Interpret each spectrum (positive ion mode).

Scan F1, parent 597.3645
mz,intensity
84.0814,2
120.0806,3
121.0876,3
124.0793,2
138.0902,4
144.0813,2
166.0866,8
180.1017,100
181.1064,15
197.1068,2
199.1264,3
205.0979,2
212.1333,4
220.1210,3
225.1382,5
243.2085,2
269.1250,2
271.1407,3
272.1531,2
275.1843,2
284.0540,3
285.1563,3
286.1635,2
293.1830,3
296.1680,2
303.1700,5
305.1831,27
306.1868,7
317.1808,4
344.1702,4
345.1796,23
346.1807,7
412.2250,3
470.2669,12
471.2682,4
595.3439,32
Likely Stercobilinogen, CCC1C(=O)NC(Cc2[nH]c(Cc3[nH]c(CC4NC(=O)C(C)C4CC)c(C)c3CCC(=O)O)c(CCC(=O)O)c2C)C1C (C33H48N4O6, [M+H]+). Likely class: Tetrapyrroles and derivatives. tR 3.3 min.
Peak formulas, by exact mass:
  166.0866 C9H12NO2+
  180.1017 C10H14NO2+
  225.1382 C15H17N2+
  303.1700 C17H23N2O3+
  317.1808 C13H25N4O5+
  345.1796 C19H25N2O4+
  470.2669 C28H38O6+•
Ranked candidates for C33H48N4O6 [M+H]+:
  0.71 Stercobilinogen, CCC1C(=O)NC(Cc2[nH]c(Cc3[nH]c(CC4NC(=O)C(C)C4CC)c(C)c3CCC(=O)O)c(CCC(=O)O)c2C)C1C
  0.29 not listed

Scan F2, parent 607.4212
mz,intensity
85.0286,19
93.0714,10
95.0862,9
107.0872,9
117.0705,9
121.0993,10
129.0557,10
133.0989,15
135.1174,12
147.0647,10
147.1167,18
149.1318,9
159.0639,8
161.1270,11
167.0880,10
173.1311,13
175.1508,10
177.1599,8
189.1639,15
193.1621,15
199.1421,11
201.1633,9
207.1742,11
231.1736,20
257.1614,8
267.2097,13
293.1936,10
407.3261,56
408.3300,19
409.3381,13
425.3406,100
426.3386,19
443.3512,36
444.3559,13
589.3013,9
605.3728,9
By mass alone: 149.1318 C11H17+, 147.1167 C11H15+, 85.0286 C4H5O2+. tR 3.4 min.

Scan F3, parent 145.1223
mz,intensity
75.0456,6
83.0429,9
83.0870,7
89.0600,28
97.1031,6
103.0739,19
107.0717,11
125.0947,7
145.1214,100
C8H17O2+; most likely C8H16O2 as [M+H]+. No structure assigned. tR 3.4 min.

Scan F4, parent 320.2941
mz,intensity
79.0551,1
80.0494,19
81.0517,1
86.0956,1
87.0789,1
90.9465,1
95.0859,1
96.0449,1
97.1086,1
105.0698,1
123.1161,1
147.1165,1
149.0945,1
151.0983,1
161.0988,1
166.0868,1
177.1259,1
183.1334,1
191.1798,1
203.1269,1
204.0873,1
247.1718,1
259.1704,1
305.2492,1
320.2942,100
Ion formula probably C21H38NO+. tR 3.7 min.
Peak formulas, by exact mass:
  80.0494 C5H6N+
  96.0449 C5H6NO+
  123.1161 C9H15+
  320.2942 C21H38NO+ (precursor)

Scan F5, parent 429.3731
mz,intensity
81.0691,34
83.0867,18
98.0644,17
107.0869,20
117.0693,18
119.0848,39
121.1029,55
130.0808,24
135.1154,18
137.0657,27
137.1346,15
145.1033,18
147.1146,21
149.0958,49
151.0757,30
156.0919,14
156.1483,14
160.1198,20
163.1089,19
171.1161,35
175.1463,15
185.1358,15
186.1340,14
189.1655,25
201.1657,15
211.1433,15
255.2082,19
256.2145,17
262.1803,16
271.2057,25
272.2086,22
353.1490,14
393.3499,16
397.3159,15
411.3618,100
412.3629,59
Precursor loses H2O to 411.3618. By mass alone: 151.0757 C9H11O2+, 149.0958 C10H13O+, 117.0693 C9H9+. tR 3.9 min.

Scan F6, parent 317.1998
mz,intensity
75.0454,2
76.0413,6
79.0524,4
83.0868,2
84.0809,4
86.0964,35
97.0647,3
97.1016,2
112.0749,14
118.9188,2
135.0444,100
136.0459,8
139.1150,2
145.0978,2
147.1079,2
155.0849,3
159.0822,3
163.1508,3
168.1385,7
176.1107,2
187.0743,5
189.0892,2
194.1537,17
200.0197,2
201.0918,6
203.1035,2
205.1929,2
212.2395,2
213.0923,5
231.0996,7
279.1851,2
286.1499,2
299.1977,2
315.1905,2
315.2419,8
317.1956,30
By mass alone: 168.1385 C10H18NO+, 86.0964 C5H12N+. Tentative formulas, best first: C14H29N4O2S+ (score 0.14, explains 52%). tR 4.2 min.

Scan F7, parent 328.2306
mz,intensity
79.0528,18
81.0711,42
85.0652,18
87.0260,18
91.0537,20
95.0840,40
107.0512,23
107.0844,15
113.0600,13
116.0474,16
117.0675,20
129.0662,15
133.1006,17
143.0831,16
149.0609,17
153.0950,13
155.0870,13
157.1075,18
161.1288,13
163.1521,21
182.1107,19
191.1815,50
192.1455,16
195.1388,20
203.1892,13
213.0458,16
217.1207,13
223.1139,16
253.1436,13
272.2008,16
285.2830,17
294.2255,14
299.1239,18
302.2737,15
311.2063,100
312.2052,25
By mass alone: 161.1288 C7H17N2O2+, 113.0600 C6H9O2+, 91.0537 C7H7+, 85.0652 C5H9O+. tR 4.2 min.

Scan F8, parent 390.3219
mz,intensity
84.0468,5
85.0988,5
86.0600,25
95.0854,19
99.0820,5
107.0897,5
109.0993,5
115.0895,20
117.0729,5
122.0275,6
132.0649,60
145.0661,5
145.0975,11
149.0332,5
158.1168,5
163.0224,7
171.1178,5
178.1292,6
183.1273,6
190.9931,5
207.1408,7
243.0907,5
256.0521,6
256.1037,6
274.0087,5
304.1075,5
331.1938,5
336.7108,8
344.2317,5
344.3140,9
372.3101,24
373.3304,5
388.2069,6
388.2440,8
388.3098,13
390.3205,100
Tentative formulas, best first: C21H44NO5+ (score 0.83, explains 33%). Top candidate: [M+H]+ of C21H43NO5. If C21H44NO5+: fragments: 372.3101 C21H42NO4+, 158.1168 C8H16NO2+, 132.0649 C5H10NO3+, 95.0854 C7H11+, 86.0600 C4H8NO+. tR 4.2 min.

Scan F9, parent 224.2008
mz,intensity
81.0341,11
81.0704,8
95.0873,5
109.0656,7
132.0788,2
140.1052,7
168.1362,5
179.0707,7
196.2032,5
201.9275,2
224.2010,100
Ion formula probably C14H26NO+. tR 4.3 min.

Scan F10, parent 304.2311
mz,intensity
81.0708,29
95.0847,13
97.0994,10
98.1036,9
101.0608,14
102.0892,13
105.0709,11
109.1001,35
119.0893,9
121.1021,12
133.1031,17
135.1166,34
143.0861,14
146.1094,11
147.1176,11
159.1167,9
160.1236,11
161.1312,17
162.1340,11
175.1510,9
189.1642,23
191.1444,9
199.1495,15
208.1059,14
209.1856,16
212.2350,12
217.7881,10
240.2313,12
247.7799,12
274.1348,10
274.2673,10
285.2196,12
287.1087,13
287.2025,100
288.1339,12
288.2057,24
No annotation. tR 4.3 min.

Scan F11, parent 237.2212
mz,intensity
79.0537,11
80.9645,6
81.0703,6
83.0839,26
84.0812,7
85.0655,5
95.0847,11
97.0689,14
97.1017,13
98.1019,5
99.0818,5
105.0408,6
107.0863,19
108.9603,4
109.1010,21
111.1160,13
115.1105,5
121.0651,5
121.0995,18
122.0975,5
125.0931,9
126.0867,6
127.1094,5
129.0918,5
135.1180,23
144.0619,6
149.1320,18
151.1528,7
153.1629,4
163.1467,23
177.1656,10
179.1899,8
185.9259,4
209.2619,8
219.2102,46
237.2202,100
Precursor loses H2O to 219.2102. By mass alone: 149.1320 C11H17+, 109.1010 C8H13+, 81.0703 C6H9+, 79.0537 C6H7+. tR 4.3 min.

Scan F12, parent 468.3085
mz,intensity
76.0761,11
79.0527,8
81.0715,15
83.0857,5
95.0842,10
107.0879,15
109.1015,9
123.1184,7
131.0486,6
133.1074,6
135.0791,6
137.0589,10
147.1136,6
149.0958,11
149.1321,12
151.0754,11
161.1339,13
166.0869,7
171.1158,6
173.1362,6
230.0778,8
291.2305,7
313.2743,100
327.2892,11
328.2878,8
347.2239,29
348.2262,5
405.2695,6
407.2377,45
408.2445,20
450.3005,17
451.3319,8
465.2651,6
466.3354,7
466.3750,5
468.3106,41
Composition C22H47NO7P+; not identified further. Likely class: Glycerophospholipids. A better scan would help confirm this. tR 4.3 min.
Peak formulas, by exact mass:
  76.0761 C3H10NO+
  83.0857 C6H11+
  109.1015 C8H13+
  131.0486 C9H7O+
  137.0589 C8H9O2+
  149.0958 C10H13O+
  149.1321 C11H17+
  151.0754 C9H11O2+
  166.0869 C9H12NO2+
  171.1158 C13H15+
  230.0778 C6H17NO6P+
  313.2743 C19H37O3+
  327.2892 C20H39O3+
  468.3106 C22H47NO7P+ (precursor)

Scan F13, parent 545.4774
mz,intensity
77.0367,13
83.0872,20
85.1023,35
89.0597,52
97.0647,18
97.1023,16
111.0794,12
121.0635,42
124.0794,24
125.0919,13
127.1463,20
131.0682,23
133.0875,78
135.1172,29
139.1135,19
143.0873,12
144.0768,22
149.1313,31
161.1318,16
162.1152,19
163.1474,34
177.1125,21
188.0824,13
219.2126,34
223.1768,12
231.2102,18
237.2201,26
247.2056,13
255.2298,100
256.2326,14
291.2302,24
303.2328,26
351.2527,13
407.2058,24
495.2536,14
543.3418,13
By mass alone: 144.0768 C5H10N3O2+, 135.1172 C10H15+, 97.0647 C6H9O+, 89.0597 C4H9O2+. tR 4.4 min.

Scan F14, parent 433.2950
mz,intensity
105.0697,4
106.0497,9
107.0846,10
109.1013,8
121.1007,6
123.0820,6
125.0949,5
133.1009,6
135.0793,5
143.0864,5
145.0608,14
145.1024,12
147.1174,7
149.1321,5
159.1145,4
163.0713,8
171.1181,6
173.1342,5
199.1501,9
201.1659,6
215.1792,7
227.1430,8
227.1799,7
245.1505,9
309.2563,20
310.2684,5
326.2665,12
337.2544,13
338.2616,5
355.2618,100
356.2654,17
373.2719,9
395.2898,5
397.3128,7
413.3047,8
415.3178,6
Ion formula probably C26H41O5+. tR 4.4 min.
Peak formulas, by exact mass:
  105.0697 C8H9+
  107.0846 C8H11+
  109.1013 C8H13+
  121.1007 C9H13+
  133.1009 C10H13+
  143.0864 C11H11+
  147.1174 C11H15+
  149.1321 C11H17+
  215.1792 C16H23+
  227.1430 C16H19O+
  227.1799 C17H23+
  355.2618 C24H35O2+ (C2H6O3 lost)
Ranked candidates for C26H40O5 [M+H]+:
  0.40 CC(=O)OC1CCC2(C)C(CCC3C2CC(=O)C2(C)C(C(C)CCC(=O)O)CCC32)C1
  0.60 not listed

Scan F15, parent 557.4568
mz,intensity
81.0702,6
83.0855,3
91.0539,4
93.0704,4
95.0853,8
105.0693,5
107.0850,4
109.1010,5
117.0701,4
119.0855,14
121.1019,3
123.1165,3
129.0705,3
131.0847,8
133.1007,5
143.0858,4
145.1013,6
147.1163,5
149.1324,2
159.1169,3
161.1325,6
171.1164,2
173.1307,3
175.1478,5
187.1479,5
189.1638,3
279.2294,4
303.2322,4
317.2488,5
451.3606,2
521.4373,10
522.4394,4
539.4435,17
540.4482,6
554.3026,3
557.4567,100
Ion formula probably C36H61O4+. tR 4.4 min.
Peak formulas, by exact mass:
  81.0702 C6H9+
  83.0855 C6H11+
  91.0539 C7H7+
  93.0704 C7H9+
  95.0853 C7H11+
  105.0693 C8H9+
  107.0850 C8H11+
  109.1010 C8H13+
  117.0701 C9H9+
  119.0855 C9H11+
  121.1019 C9H13+
  123.1165 C9H15+
  129.0705 C10H9+
  131.0847 C10H11+
  133.1007 C10H13+
  143.0858 C11H11+
  145.1013 C11H13+
  147.1163 C11H15+
  149.1324 C11H17+
  159.1169 C12H15+
  161.1325 C12H17+
  171.1164 C13H15+
  175.1478 C13H19+
  187.1479 C14H19+
  189.1638 C14H21+
  303.2322 C20H31O2+
  557.4567 C36H61O4+ (precursor)

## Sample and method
Sample origin: Homo sapiens
Mass spectrometer: maXis
This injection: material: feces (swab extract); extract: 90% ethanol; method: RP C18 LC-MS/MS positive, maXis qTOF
Study: AMG 500 antibiotics 09222016
MassIVE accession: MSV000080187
